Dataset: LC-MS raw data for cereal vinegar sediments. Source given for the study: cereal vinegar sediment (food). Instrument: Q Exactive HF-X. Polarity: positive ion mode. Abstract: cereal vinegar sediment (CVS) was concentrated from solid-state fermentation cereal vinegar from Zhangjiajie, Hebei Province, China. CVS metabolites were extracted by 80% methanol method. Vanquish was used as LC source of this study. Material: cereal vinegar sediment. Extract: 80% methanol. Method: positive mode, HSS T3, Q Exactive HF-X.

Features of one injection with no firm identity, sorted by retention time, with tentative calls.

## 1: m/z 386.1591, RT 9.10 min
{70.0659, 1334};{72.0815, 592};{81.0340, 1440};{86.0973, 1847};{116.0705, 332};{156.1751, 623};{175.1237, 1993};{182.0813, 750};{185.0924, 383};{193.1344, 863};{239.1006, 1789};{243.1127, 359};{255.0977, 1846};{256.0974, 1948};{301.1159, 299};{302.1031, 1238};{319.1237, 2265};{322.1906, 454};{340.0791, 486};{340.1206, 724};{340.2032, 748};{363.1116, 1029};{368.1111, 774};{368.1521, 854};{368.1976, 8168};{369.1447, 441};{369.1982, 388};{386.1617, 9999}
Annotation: Fragments with one fitting formula: 156.1751 C10H22N+, 86.0973 C5H12N+, 81.0340 C5H5O+, 72.0815 C4H10N+, 70.0659 C4H8N+. Possible markers: 86.0973 (leucine or isoleucine immonium), 70.0659 (proline immonium). No formula scored well. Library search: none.

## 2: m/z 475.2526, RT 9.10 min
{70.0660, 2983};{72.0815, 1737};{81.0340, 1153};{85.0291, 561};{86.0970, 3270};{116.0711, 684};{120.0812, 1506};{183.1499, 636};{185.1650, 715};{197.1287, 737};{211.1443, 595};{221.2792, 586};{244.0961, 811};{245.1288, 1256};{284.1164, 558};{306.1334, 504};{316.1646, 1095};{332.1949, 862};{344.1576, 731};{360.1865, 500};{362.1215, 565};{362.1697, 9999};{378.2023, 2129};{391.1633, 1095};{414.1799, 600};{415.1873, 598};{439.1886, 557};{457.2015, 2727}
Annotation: Fragments with one fitting formula: 120.0812 C8H10N+, 116.0711 C5H10NO2+, 86.0970 C5H12N+, 85.0291 C4H5O2+, 81.0340 C5H5O+, 72.0815 C4H10N+, 70.0660 C4H8N+. Possible markers: 120.0812 (phenylalanine immonium), 86.0970 (leucine or isoleucine immonium), 70.0660 (proline immonium). No formula scored well. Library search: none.

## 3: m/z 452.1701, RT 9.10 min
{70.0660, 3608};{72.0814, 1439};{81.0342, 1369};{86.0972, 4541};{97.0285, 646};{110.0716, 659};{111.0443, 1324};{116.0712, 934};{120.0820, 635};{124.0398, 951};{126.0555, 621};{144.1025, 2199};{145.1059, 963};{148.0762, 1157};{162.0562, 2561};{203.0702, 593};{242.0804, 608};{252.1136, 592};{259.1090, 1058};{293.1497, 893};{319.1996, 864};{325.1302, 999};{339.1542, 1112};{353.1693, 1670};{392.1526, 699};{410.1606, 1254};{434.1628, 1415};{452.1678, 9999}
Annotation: Precursor loses H2O to 434.1628, C2H2O to 410.1606. Fragments with one fitting formula: 144.1025 C7H14NO2+, 126.0555 C6H8NO2+, 124.0398 C6H6NO2+, 116.0712 C5H10NO2+, 111.0443 C6H7O2+, 110.0716 C5H8N3+, 97.0285 C5H5O2+, 86.0972 C5H12N+, 81.0342 C5H5O+, 72.0814 C4H10N+. Possible markers: 86.0972 (leucine or isoleucine immonium). No formula scored well. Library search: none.

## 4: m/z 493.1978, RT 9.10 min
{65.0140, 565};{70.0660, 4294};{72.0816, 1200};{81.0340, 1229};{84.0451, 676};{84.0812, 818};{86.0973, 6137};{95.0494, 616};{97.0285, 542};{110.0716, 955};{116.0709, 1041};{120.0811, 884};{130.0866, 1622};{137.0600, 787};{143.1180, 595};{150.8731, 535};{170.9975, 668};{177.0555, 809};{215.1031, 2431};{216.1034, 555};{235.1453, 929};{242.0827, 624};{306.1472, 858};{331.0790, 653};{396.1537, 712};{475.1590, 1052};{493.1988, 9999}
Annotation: Fragments with one fitting formula: 130.0866 C6H12NO2+, 120.0811 C8H10N+, 116.0709 C5H10NO2+, 110.0716 C5H8N3+, 97.0285 C5H5O2+, 95.0494 C6H7O+, 86.0973 C5H12N+, 84.0812 C5H10N+, 84.0451 C4H6NO+, 81.0340 C5H5O+, 72.0816 C4H10N+. Possible markers: 110.0716 (histidine immonium), 86.0973 (leucine or isoleucine immonium). No formula scored well. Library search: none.

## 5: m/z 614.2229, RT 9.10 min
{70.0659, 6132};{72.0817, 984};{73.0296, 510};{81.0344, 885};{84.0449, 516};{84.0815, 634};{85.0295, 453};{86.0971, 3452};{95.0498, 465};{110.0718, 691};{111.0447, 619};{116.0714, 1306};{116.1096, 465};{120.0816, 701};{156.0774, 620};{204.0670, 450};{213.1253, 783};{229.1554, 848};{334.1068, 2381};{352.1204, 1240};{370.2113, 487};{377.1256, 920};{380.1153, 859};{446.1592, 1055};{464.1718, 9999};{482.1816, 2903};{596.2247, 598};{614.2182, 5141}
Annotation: Fragments with one fitting formula: 156.0774 C6H10N3O2+, 120.0816 C8H10N+, 116.0714 C5H10NO2+, 111.0447 C6H7O2+, 110.0718 C5H8N3+, 86.0971 C5H12N+, 84.0815 C5H10N+, 84.0449 C4H6NO+, 81.0344 C5H5O+, 70.0659 C4H8N+. Possible markers: 86.0971 (leucine or isoleucine immonium), 70.0659 (proline immonium). No formula scored well. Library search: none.

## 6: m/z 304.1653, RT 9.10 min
{70.0659, 3271} C4H8N+;{71.0692, 182};{86.0971, 109};{112.0762, 9999} C6H10NO+;{116.0714, 220};{121.0654, 501} C8H9O+;{131.0494, 276};{132.0812, 138};{133.0847, 137};{134.0968, 170};{135.0916, 121};{137.0601, 130};{140.0710, 4589} C7H10NO2+;{144.1024, 383};{145.1060, 383};{163.0754, 197};{178.0867, 374};{179.0903, 645};{179.1179, 226};{209.1293, 695} C11H17N2O2+ (loss of C5H5NO);{244.0967, 111};{257.1284, 105};{258.1335, 1510};{259.1416, 113};{276.1715, 1913} C15H22N3O2+ (loss of CO);{277.1763, 105};{286.1049, 284}
Annotation: Best ion formula, uncertain: C16H22N3O3+. Confidence 0.65.
Candidates for C16H21N3O3 [M+H]+, with the chance of each: CC(=O)N1CCCC1C(=O)NC(Cc1ccccc1)C(N)=O: 17%; other: 83%

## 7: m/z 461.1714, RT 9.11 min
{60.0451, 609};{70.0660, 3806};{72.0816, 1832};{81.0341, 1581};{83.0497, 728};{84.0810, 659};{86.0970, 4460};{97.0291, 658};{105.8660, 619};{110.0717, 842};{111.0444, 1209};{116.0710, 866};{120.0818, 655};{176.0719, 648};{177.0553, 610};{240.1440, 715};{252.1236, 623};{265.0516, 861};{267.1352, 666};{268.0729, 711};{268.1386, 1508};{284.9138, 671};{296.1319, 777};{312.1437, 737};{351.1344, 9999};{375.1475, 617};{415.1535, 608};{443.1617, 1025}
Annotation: Fragments with one fitting formula: 120.0818 C8H10N+, 116.0710 C5H10NO2+, 111.0444 C6H7O2+, 110.0717 C5H8N3+, 97.0291 C5H5O2+, 86.0970 C5H12N+, 84.0810 C5H10N+, 83.0497 C5H7O+, 81.0341 C5H5O+, 72.0816 C4H10N+, 60.0451 C2H6NO+. Possible markers: 86.0970 (leucine or isoleucine immonium). No formula scored well. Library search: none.

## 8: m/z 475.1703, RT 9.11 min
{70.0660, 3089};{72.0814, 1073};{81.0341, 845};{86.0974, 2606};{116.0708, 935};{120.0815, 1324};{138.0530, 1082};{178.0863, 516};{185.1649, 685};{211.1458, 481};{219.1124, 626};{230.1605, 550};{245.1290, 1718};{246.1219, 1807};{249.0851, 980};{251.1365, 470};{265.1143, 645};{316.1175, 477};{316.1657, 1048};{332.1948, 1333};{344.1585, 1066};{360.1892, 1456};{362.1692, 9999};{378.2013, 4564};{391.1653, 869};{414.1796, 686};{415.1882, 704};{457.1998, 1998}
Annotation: Fragments with one fitting formula: 120.0815 C8H10N+, 116.0708 C5H10NO2+, 86.0974 C5H12N+, 81.0341 C5H5O+, 72.0814 C4H10N+, 70.0660 C4H8N+. Possible markers: 86.0974 (leucine or isoleucine immonium), 70.0660 (proline immonium). No formula scored well. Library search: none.
